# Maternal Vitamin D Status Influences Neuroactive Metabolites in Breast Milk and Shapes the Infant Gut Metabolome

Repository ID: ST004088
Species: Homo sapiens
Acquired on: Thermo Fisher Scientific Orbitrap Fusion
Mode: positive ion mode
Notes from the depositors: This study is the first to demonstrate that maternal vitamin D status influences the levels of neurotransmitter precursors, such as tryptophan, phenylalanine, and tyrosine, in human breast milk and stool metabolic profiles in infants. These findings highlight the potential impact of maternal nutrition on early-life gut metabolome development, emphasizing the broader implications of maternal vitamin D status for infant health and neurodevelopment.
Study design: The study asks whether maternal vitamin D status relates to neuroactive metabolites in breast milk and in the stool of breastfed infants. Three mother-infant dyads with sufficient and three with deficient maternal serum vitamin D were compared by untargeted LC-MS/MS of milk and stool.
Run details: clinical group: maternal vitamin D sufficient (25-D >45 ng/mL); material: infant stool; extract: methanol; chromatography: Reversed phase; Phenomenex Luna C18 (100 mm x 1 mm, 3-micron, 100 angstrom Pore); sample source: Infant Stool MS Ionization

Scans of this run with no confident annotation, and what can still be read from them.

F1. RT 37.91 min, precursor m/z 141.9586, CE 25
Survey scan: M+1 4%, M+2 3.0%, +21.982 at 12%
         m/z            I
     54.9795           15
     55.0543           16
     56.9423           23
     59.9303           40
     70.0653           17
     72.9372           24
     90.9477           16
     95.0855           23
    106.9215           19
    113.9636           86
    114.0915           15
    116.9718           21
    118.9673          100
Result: Likely inorganic or metal-containing ion. (p = 0.80)

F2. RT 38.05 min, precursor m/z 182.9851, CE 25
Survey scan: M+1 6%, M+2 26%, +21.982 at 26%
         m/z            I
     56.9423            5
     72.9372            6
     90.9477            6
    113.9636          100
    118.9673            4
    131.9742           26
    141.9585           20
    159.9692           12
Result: Likely inorganic or metal-containing ion. (p = 0.80)

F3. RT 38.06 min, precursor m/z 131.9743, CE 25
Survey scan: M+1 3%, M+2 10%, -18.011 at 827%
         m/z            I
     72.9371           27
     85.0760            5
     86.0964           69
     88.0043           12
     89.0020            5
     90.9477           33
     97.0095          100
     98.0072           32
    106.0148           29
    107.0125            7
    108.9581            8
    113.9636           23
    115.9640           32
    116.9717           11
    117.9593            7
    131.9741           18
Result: Reads as iron adduct ion (FeC2H6NO2+). This scan alone may not settle the call. (p = 0.95)

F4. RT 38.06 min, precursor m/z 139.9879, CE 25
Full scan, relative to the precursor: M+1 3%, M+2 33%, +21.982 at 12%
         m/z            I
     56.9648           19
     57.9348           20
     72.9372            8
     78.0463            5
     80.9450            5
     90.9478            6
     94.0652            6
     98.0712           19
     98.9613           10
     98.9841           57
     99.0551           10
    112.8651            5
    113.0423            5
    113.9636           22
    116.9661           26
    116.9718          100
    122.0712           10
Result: Likely inorganic or metal-containing ion. (p = 0.80)

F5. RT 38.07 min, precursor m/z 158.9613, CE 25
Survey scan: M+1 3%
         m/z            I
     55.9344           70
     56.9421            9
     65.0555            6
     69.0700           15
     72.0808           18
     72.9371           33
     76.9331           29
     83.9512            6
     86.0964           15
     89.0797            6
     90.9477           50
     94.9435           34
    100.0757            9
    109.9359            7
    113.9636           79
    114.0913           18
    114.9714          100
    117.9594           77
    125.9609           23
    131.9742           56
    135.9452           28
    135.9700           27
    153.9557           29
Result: Likely inorganic or metal-containing ion. (p = 0.80)

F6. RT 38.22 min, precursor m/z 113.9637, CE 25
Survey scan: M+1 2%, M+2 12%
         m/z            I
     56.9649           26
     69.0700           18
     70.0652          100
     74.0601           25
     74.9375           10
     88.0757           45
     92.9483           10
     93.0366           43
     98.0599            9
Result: Formula: undetermined. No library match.

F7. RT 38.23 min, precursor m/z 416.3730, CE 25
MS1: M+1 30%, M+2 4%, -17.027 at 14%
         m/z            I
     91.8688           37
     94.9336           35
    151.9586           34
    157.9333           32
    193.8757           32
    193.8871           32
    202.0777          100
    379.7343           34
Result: Best ion formula, uncertain: C24H50NO4+. Some main peaks are unassigned, so the spectrum may be mixed.

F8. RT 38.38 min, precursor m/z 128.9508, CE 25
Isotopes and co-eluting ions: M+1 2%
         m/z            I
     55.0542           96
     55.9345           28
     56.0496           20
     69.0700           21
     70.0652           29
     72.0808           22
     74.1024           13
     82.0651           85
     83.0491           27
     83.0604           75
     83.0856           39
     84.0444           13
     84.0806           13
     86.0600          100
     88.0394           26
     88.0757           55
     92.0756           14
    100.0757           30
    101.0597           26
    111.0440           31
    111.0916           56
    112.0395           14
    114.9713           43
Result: Formula: undetermined. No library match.

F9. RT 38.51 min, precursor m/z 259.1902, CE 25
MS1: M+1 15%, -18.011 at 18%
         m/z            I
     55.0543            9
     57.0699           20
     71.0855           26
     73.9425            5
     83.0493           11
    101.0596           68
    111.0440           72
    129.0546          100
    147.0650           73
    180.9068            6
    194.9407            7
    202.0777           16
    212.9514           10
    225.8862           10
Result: [M+H]+ of C14H26O4; probably Mono(2-ethylhexyl) adipate, CCCCC(CC)COC(=O)CCCCC(=O)O or a near isomer. Likely class: Fatty Acyls. (p = 0.82).
Possible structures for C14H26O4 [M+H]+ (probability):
20% Mono(2-ethylhexyl) adipate, CCCCC(CC)COC(=O)CCCCC(=O)O
4% Diisobutyl adipate, CC(C)COC(=O)CCCCC(=O)OCC(C)C
76% other

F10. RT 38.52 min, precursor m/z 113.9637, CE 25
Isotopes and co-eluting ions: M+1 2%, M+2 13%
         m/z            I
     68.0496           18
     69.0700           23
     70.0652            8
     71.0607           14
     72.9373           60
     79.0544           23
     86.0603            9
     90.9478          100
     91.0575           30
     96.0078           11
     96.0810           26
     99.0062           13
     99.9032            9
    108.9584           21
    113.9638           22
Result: Formula: undetermined. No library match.

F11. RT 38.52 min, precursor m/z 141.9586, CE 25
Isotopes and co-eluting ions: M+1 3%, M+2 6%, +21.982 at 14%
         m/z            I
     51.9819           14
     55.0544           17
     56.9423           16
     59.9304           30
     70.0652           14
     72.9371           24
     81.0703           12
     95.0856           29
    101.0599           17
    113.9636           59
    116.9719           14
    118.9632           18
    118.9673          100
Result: Likely inorganic or metal-containing ion. (p = 0.80)

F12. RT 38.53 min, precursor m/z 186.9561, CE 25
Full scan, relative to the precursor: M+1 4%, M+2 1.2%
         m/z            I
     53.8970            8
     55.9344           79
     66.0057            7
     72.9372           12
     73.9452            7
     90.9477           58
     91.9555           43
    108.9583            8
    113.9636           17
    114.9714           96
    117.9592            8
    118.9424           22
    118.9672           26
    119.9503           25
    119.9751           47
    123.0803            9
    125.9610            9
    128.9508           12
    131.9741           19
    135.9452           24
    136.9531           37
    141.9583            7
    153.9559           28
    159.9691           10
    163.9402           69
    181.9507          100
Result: Likely inorganic or metal-containing ion. (p = 0.80)

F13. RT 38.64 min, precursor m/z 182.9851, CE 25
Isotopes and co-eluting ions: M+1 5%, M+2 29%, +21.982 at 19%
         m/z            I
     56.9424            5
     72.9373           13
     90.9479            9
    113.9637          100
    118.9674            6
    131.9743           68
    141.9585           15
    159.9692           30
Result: Likely inorganic or metal-containing ion. (p = 0.80)

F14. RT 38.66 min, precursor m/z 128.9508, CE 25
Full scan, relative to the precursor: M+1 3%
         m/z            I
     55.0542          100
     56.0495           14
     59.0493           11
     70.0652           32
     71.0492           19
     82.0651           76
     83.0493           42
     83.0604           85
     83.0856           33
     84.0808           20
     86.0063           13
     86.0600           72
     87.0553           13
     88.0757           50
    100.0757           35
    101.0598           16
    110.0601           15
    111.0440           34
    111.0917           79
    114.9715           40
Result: Formula: undetermined. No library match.

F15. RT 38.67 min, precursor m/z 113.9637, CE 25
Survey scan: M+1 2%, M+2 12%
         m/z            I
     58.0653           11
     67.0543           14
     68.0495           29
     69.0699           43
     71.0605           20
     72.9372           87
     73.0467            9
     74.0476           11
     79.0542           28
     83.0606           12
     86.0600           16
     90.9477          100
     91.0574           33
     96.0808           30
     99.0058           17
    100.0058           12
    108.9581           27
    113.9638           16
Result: Formula: undetermined. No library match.

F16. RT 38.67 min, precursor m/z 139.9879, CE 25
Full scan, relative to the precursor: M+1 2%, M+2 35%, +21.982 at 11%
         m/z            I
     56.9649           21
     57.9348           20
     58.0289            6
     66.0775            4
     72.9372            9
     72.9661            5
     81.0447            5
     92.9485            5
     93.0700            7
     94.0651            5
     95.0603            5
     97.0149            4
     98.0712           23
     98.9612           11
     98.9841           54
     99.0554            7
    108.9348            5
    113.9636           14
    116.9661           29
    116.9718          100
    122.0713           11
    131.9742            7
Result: Likely inorganic or metal-containing ion. (p = 0.80)
